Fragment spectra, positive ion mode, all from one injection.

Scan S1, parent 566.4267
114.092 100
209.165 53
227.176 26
Tentatively O=C1CCCCCNC(=O)CCCCCNC(=O)CCCCCNC(=O)CCCCCNC(=O)CCCCCN1 (C30H55N5O5, [M+H]+). This scan alone may not settle the call. RT = 3.5 min.
Structure candidates for C30H55N5O5 [M+H]+, most likely first: O=C1CCCCCNC(=O)CCCCCNC(=O)CCCCCNC(=O)CCCCCNC(=O)CCCCCN1 (0.59); something else (0.41)

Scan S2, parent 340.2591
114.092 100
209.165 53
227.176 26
Peaks explained: 227.176 C12H23N2O2+, 209.165 C12H21N2O+, 114.092 C6H12NO+. Tentative composition C18H34N3O3+. RT = 3.5 min.
Structure candidates for C18H33N3O3 [M+H]+, most likely first: O=C1CCCCCNC(=O)CCCCCNC(=O)CCCCCN1 (0.16); something else (0.84)

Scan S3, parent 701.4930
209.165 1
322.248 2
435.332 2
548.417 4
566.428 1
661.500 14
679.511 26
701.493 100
Tentative composition C36H66N6NaO6+. Another ion of the same compound would help confirm this. RT = 3.5 min

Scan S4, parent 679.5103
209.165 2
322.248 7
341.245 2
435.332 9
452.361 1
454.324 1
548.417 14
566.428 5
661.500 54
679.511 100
Mass differences fit H2O to 661.500. Tentatively O=C1CCCCCNC(=O)CCCCCNC(=O)CCCCCNC(=O)CCCCCNC(=O)CCCCCNC(=O)CCCCCN1 (C36H66N6O6, [M+H]+). This scan alone may not settle the call. RT = 3.5 min.
Structure candidates for C36H66N6O6 [M+H]+, most likely first: O=C1CCCCCNC(=O)CCCCCNC(=O)CCCCCNC(=O)CCCCCNC(=O)CCCCCNC(=O)CCCCCN1 (0.55); something else (0.45)

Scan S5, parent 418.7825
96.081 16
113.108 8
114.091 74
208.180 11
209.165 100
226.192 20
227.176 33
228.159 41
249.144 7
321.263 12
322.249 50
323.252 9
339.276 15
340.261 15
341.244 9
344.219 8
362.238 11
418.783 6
Fragments with one fitting formula: 114.091 C6H12NO+, 113.108 C6H13N2+, 96.081 C6H10N+. Formula: undetermined. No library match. RT = 3.6 min

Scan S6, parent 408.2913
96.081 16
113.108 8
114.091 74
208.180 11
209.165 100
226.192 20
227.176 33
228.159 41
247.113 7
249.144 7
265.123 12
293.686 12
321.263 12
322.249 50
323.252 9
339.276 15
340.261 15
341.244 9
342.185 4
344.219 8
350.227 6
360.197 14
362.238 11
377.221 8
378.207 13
Fragments with one fitting formula: 114.091 C6H12NO+, 113.108 C6H13N2+, 96.081 C6H10N+. Formula: undetermined. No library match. RT = 3.6 min

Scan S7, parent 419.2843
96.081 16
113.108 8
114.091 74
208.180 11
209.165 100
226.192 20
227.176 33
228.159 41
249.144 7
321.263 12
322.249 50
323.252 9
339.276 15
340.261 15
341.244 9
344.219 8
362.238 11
Fragments with one fitting formula: 114.091 C6H12NO+, 113.108 C6H13N2+, 96.081 C6H10N+. Formula: undetermined. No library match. RT = 3.6 min

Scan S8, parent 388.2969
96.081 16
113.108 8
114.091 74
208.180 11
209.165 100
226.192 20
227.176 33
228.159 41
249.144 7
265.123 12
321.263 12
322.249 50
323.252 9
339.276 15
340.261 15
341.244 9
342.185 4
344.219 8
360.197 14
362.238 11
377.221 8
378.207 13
Fragments with one fitting formula: 114.091 C6H12NO+, 113.108 C6H13N2+, 96.081 C6H10N+. Formula: undetermined. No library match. RT = 3.6 min

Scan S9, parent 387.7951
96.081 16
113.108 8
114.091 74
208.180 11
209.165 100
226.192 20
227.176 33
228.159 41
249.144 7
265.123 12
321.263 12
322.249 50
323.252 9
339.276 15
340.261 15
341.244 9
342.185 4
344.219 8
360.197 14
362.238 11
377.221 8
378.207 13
Fragments with one fitting formula: 114.091 C6H12NO+, 113.108 C6H13N2+, 96.081 C6H10N+. Formula: undetermined. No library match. RT = 3.6 min

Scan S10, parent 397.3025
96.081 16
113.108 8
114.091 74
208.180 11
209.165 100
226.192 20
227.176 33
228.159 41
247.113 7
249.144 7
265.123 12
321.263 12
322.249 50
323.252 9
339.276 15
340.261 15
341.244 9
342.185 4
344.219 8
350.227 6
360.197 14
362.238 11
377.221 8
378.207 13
Fragments with one fitting formula: 114.091 C6H12NO+, 113.108 C6H13N2+, 96.081 C6H10N+. Formula: undetermined. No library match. RT = 3.6 min

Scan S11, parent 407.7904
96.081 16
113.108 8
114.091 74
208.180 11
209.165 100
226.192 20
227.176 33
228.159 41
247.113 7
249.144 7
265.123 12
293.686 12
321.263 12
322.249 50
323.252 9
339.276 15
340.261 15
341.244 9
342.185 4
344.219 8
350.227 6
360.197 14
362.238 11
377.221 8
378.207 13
Fragments with one fitting formula: 114.091 C6H12NO+, 113.108 C6H13N2+, 96.081 C6H10N+. Formula: undetermined. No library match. RT = 3.6 min

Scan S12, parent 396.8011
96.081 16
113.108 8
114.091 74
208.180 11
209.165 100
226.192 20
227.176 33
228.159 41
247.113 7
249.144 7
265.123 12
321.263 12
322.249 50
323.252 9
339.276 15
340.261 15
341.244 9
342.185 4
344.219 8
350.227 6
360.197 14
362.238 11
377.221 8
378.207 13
Fragments with one fitting formula: 114.091 C6H12NO+, 113.108 C6H13N2+, 96.081 C6H10N+. Formula: undetermined. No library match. RT = 3.6 min

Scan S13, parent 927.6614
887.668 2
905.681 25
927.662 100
Composition C48H88N8NaO8+; not identified further. Another ion of the same compound would help confirm this. RT = 3.7 min

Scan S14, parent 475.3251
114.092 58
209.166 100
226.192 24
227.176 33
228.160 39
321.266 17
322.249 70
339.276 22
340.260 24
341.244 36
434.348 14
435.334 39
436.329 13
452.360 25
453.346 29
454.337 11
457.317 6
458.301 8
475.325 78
[M+Na]+ of C24H44N4O4, probably O=C1CCCCCNC(=O)CCCCCNC(=O)CCCCCNC(=O)CCCCCN1. Likely class: Lactams. Another ion of the same compound would help confirm this. RT = 3.7 min

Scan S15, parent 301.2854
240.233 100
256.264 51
Mass differences fit CH3NO to 256.264. Composition C17H37N2O2+; not identified further. This scan alone may not settle the call. RT = 5.8 min

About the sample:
Species: Bacillus
Instrument: Waters Vion IMS QTof
Study design: Fermentation broths of 20 Bacillus strains were tested for antibacterial activity against a highly lethal Vibrio strain. Strains fall into two phylogenetic groups (B1 and B2), with B2 showing stronger inhibition. Metabolomics with PCA and OPLS-DA was used to find biomarkers of the active group.
This injection: extract: ethyl acetate; strain: Bacillus phylogenetic group B1; material: fermentation broth supernatant; chromatography: Reversed phase; ACQUITY UPLC BEH C18 (50 x 2.1mm,1.7um)
Study: Metabolomics and Molecular Networking-Guided Screening of Bacillus-Derived Bioactive Compounds Against a Highly Lethal Vibrio Species
Accession: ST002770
